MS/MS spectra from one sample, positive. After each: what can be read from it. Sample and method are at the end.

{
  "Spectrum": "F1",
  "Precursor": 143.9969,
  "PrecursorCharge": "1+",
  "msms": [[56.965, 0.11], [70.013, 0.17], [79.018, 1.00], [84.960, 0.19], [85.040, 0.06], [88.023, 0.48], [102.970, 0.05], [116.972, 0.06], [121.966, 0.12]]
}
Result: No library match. No formula scored well. By mass alone: 79.018 C5H3O+. Observed at 190 s.

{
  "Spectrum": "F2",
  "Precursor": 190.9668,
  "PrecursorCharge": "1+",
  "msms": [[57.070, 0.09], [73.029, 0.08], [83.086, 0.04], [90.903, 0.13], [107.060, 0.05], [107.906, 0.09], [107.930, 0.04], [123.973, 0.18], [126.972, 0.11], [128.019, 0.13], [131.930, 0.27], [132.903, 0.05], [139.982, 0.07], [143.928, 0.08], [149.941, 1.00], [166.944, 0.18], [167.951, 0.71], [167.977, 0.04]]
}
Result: Likely inorganic or metal-containing ion. Estimated probability 0.80. Observed at 192 s.

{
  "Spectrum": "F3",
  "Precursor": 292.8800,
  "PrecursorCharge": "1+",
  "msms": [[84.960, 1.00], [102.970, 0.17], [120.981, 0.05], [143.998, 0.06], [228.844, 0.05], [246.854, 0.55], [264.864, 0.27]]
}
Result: Likely inorganic or metal-containing ion. Estimated probability 0.80. Observed at 192 s.

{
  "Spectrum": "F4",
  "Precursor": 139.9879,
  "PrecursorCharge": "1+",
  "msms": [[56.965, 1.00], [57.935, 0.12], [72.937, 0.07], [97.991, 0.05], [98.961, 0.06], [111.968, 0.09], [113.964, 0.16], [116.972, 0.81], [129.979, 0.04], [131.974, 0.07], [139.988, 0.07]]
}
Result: Likely inorganic or metal-containing ion. Estimated probability 0.80. Observed at 192 s.

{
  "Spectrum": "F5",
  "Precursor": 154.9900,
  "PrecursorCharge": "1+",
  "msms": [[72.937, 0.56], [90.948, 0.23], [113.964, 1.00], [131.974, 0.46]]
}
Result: Likely inorganic or metal-containing ion. Estimated probability 0.80. Observed at 189 s.

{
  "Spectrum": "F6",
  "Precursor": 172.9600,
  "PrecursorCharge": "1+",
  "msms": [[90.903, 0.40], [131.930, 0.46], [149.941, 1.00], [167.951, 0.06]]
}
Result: Likely inorganic or metal-containing ion. Estimated probability 0.80. Observed at 191 s.

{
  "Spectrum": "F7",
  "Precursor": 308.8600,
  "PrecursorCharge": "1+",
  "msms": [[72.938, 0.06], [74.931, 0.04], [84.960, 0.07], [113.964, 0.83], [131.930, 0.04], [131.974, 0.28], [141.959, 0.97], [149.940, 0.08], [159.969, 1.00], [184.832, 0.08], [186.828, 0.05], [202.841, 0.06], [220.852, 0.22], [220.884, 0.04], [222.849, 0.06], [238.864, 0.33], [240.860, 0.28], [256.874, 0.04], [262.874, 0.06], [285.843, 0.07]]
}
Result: Likely inorganic or metal-containing ion. Estimated probability 0.80. Observed at 193 s.

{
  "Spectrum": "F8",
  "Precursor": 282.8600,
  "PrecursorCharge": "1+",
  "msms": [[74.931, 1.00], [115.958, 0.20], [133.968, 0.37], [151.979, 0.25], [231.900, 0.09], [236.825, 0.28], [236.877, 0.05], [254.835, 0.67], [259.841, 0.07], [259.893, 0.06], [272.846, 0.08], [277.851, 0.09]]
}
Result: Likely inorganic or metal-containing ion. Estimated probability 0.80. Observed at 191 s.

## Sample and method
Mass spectrometer: Q Exactive
Method: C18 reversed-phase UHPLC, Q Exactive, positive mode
Run type: blank
Project: EMP 500 Metabolomics
